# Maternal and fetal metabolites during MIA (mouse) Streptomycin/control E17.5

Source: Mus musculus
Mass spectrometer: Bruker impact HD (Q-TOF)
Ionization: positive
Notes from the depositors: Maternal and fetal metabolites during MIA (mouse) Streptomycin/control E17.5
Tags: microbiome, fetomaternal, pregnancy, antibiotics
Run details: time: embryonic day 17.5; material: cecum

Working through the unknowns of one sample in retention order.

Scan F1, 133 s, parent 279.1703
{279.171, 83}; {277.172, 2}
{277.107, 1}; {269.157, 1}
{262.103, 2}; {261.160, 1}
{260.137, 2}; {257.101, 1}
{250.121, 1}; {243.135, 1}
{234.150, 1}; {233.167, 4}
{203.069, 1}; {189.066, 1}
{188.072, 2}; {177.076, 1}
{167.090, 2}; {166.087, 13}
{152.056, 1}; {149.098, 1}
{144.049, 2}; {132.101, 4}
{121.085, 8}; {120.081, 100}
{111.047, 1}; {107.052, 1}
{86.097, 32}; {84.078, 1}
Tentatively H-Ile-Phe, CCC(C)C(N)C(=O)NC(Cc1ccccc1)C(=O)O or a related isomer (C15H22N2O3, [M+H]+). Likely class: Carboxylic acids and derivatives. A better scan would help confirm this. Confidence 0.69.
Peak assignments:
  279.171: C15H23N2O3+ precursor
  166.087: C9H12NO2+ loss of C6H11NO
  120.081: C8H10N+ loss of C7H13NO3
  86.097: C5H12N+ loss of C10H11NO3
Structure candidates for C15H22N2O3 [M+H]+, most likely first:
  H-Ile-Phe, CCC(C)C(N)C(=O)NC(Cc1ccccc1)C(=O)O 26%
  H-Leu-Phe-OH, CC(C)CC(N)C(=O)NC(Cc1ccccc1)C(=O)O 16%
  not listed 58%

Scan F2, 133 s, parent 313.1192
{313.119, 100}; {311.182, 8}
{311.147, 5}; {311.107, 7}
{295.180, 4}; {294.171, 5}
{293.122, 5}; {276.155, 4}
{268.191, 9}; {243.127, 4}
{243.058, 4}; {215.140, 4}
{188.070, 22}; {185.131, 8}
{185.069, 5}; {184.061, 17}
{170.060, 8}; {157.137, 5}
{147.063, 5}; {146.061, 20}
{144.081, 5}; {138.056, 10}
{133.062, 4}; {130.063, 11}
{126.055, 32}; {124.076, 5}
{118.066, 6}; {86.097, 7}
Small ions: 144.081 C10H10N+, 126.055 C6H8NO2+, 124.076 C7H10NO+.

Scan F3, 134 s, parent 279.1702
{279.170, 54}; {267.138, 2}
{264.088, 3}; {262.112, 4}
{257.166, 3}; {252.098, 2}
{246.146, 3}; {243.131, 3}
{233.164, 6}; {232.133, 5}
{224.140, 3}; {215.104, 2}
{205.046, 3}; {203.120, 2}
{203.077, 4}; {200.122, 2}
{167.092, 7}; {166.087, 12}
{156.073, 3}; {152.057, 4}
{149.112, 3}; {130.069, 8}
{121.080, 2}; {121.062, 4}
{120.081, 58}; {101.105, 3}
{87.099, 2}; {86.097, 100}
C15H23N2O3+; most likely C15H22N2O3 as [M+H]+. No structure assigned. Likely class: Carboxylic acids and derivatives. A better scan would help confirm this. Confidence 0.76.
Peak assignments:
  279.170: C15H23N2O3+ precursor
  233.164: C14H21N2O+ loss of CH2O2
  232.133: C14H18NO2+ loss of CH5NO
  166.087: C9H12NO2+ loss of C6H11NO
  120.081: C8H10N+ loss of C7H13NO3
  86.097: C5H12N+ loss of C10H11NO3
Structure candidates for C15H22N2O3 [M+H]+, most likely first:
  H-Ile-Phe, CCC(C)C(N)C(=O)NC(Cc1ccccc1)C(=O)O 11%
  H-Leu-Phe-OH, CC(C)CC(N)C(=O)NC(Cc1ccccc1)C(=O)O 6%
  not listed 83%

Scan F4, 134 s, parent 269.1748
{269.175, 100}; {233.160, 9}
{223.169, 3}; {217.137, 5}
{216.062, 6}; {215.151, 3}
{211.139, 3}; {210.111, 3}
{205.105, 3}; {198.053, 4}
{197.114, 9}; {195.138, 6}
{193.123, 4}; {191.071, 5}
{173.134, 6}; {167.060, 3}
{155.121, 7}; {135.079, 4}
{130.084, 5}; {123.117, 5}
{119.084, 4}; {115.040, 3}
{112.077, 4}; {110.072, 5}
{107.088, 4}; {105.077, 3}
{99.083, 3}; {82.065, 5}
Tentative composition C15H25O4+.

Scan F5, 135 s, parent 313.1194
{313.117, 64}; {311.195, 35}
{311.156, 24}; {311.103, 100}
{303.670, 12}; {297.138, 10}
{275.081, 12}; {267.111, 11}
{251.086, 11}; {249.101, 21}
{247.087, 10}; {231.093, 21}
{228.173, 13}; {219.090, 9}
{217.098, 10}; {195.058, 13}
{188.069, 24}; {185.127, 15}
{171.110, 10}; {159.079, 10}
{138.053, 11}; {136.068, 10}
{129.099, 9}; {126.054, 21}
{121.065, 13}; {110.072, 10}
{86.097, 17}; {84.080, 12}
Small ions: 121.065 C8H9O+, 86.097 C5H12N+. Commonly read as 86.097 (leucine or isoleucine immonium), though other structures fit.

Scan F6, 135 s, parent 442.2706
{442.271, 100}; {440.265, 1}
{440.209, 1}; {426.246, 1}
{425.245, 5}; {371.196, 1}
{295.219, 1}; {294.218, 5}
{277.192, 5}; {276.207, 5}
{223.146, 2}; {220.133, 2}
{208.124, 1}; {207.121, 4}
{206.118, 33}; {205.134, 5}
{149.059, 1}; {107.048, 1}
C25H36N3O4+; most likely C25H35N3O4 as [M+H]+. No structure assigned. Likely class: Phenols. Confidence 0.88.
Peak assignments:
  294.218: C16H28N3O2+ loss of C9H8O2
  277.192: C16H25N2O2+ loss of C9H11NO2
  276.207: C16H26N3O+ loss of C9H10O3
  220.133: C13H18NO2+
  206.118: C12H16NO2+
  205.134: C12H17N2O+
Structure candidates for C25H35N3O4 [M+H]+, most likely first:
  NCCCCN(CCCNC(=O)CCc1ccc(O)cc1)C(=O)CCc1ccc(O)cc1 (in silico) 11%
  O=C(CCc1ccc(O)cc1)NCCCCNCCCNC(=O)CCc1ccc(O)cc1 (in silico) 5%
  not listed 84%

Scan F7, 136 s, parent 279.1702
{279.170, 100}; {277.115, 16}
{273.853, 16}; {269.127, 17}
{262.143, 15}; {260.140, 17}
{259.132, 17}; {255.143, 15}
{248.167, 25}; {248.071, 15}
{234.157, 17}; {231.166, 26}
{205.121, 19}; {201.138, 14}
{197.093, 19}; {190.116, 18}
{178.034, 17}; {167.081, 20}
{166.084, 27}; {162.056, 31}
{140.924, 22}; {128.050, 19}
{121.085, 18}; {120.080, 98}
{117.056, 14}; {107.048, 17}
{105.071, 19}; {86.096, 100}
C15H23N2O3+; most likely C15H22N2O3 as [M+H]+. No structure assigned.

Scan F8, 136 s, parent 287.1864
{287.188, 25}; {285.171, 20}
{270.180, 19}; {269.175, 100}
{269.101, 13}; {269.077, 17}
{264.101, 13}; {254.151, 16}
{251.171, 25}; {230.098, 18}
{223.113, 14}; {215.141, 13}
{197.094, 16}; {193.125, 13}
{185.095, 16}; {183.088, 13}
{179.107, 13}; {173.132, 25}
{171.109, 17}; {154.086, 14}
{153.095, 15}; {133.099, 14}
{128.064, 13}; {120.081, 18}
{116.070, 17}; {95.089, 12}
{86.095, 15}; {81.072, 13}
Mass differences fit H2O to 269.175. Small ions: 120.081 C8H10N+. Commonly read as 120.081 (phenylalanine immonium), though other structures fit. Tentative formulas, best first: C16H23N4O+ (32% of fragment height).
